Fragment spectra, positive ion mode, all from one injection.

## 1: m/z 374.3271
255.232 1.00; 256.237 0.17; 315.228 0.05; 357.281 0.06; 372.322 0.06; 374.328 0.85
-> Tentative formulas, best first: C21H44NO4+ 0.30. tR 269 s.

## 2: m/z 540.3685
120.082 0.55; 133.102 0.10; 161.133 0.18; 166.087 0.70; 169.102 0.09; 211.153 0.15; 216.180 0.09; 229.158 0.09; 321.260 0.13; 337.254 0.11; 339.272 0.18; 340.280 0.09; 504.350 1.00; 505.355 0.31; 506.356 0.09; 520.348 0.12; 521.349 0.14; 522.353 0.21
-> The ion is C33H50NO5+. This scan alone may not settle the call. tR 274 s.

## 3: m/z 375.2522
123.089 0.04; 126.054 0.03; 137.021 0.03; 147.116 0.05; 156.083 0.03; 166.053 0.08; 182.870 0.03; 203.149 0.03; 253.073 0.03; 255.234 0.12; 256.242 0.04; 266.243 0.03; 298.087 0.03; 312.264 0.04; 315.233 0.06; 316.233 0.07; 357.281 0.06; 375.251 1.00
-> Low-mass fragments fit 147.116 C11H15+. tR 272 s.

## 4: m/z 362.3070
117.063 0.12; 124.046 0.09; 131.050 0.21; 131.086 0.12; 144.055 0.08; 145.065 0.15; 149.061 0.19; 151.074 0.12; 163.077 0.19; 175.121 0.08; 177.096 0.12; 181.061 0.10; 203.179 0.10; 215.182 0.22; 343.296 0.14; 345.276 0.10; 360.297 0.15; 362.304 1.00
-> The ion is C23H40NO2+. This scan alone may not settle the call. tR 268 s.

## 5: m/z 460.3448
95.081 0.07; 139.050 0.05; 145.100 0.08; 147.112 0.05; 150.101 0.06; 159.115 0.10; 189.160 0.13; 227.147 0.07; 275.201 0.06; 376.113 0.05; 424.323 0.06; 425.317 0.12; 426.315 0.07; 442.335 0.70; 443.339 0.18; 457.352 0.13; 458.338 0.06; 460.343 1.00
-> Best ion formula, uncertain: C25H50NO4S+. tR 268 s.
Peak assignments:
  145.100 C11H13+
  159.115 C12H15+
  424.323 C25H46NO2S+ loss of 2 H2O
  442.335 C25H48NO3S+ loss of H2O

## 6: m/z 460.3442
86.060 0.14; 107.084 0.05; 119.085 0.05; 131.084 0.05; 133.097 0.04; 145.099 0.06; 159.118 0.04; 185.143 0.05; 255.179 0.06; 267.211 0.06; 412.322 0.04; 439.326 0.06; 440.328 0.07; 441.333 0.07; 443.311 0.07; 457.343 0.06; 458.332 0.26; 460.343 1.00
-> Best ion formula, uncertain: C28H46NO4+. This scan alone may not settle the call. tR 274 s.

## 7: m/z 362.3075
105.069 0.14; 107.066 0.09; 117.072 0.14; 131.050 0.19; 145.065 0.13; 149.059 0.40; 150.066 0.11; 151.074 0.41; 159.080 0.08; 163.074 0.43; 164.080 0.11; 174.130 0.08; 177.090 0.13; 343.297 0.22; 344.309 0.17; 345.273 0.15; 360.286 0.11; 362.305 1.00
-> The ion is C23H40NO2+. This scan alone may not settle the call. tR 267 s.

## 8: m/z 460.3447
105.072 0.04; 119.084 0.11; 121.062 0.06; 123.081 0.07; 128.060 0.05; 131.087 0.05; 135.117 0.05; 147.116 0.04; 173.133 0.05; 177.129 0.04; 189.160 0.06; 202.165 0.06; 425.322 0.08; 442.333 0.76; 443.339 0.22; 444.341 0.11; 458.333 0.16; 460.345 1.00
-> Best ion formula, uncertain: C25H50NO4S+. tR 267 s.
Peak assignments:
  119.084 C9H11+
  135.117 C10H15+
  147.116 C11H15+
  442.333 C25H48NO3S+ loss of H2O
  460.345 C25H50NO4S+ precursor

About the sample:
Source: Homo sapiens
Acquired on: maXis
Material: feces
Method: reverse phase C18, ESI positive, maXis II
Clinical group: liver cirrhosis
Extract: methanol-water (1:1)
Dataset: twin study
